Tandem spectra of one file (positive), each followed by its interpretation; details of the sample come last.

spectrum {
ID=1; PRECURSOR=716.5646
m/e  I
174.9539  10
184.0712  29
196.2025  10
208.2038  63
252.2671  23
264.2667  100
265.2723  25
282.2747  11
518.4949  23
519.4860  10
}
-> C40H78NO9+; most likely C40H77NO9 as [M+H]+. No structure assigned. Likely class: Sphingolipids. Retention time: 8.5 min.
Fragment ions: 518.4949 = C34H64NO2+; 264.2667 = C18H34N+; 252.2671 = C17H34N+; 208.2038 = C14H26N+

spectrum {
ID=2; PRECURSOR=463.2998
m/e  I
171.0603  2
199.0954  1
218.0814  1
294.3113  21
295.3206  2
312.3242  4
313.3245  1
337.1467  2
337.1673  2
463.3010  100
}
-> Ion formula C25H44NaO6+; adduct and structure open. Another ion of the same compound would help confirm this. Retention time: 6.5 min.

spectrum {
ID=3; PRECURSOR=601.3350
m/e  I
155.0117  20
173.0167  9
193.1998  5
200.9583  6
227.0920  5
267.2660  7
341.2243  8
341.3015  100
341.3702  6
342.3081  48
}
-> Probably LPI 18:0, C27H53O12P, as [M+H]+. This scan alone may not settle the call. Retention time: 6.7 min.
Fragment ions: 341.3015 = C21H41O3+; 267.2660 = C18H35O+; 227.0920 = C11H15O5+

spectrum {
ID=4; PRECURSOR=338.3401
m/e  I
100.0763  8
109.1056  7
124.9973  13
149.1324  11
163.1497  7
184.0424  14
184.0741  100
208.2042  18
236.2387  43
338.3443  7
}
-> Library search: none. Formula candidates: C22H44NO+ (52% of fragment height). The first would be C22H43NO as [M+H]+. Assuming C22H44NO+: fragments: 236.2387 C16H30N+, 208.2042 C14H26N+, 149.1324 C11H17+, 100.0763 C5H10NO+. Retention time: 8.2 min.

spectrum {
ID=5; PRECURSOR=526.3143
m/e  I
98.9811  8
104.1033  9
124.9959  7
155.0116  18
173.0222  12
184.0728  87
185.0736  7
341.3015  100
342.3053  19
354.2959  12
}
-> A weak lead: LPS 18:0, C24H48NO9P, [M+H]+. Retention time: 6.5 min.
Fragment ions: 341.3015 = C21H41O3+; 184.0728 = C5H15NO4P+

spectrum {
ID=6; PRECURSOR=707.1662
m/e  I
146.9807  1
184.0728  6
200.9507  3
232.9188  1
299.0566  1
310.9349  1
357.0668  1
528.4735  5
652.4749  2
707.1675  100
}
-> Reads as siloxane background ion. This scan alone may not settle the call. Retention time: 8.5 min.

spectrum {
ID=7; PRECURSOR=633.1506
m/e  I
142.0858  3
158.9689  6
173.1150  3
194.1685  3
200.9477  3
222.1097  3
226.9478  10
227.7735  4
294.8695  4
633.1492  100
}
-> Reads as siloxane background ion. This scan alone may not settle the call. Retention time: 8.2 min.

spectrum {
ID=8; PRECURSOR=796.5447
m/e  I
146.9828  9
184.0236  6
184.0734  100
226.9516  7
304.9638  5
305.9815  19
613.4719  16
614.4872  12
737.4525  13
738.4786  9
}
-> C44H79NO9P+; most likely C44H78NO9P as [M+H]+. No structure assigned. Likely class: Glycerophospholipids. Retention time: 8.1 min.
Fragment ions: 184.0734 = C5H15NO4P+; 184.0236 = C7H6NO5+; 146.9828 = C4H4O4P+

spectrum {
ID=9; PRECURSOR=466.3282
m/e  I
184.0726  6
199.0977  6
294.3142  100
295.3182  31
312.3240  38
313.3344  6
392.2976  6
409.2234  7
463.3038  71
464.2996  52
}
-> Probably LPE O-18:1, C23H48NO6P, as [M+H]+. Retention time: 6.5 min.

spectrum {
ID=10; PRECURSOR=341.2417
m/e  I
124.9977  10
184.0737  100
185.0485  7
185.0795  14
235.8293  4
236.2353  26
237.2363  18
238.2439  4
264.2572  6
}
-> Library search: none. Formula candidates: C18H33N2O4+ (77% of fragment height). The first would be C18H32N2O4 as [M+H]+. Assuming C18H33N2O4+: assigned ions: 236.2353 C16H30N+, 184.0737 C12H10NO+, 124.9977 C4HN2O3+. Retention time: 7.9 min.

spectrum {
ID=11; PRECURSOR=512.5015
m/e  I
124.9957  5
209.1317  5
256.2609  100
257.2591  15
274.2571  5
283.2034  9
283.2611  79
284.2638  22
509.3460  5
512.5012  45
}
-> Ion formula C32H66NO3+; adduct and structure open. This scan alone may not settle the call. Retention time: 7.5 min.
Fragment ions: 512.5012 = precursor; 283.2611 = C18H35O2+; 256.2609 = C16H34NO+

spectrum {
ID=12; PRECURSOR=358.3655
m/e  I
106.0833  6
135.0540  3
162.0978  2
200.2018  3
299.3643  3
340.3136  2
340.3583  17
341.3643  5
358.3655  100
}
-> Ion formula C22H48NO2+; adduct and structure open. This scan alone may not settle the call. Retention time: 6.1 min.

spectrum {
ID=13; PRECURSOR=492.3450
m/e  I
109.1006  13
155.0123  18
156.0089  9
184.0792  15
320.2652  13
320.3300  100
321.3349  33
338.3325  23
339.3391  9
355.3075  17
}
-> Probably LPE O-20:2, C25H50NO6P, as [M+H]+. This scan alone may not settle the call. Retention time: 6.6 min.
Fragment ions: 320.3300 = C22H42N+; 109.1006 = C8H13+

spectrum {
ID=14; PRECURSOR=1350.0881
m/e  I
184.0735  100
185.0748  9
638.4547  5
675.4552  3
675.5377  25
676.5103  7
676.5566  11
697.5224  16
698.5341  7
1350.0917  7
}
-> Tentative composition C74H151N4O12P2+. Retention time: 8.1 min.
Fragment ions: 1350.0917 = precursor; 184.0735 = C5H15NO4P+

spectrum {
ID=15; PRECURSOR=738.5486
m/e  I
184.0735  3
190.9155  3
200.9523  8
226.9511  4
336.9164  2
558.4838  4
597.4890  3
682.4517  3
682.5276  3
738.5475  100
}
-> Tentative composition C42H77NO7P+. This scan alone may not settle the call. Retention time: 8.4 min.

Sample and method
Source given for the study: animalia
Instrument: maXis
Preparation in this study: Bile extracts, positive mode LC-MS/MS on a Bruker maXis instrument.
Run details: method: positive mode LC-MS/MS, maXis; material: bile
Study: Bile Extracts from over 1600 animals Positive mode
Keywords: Bile Acids, Animals, Bile Salts
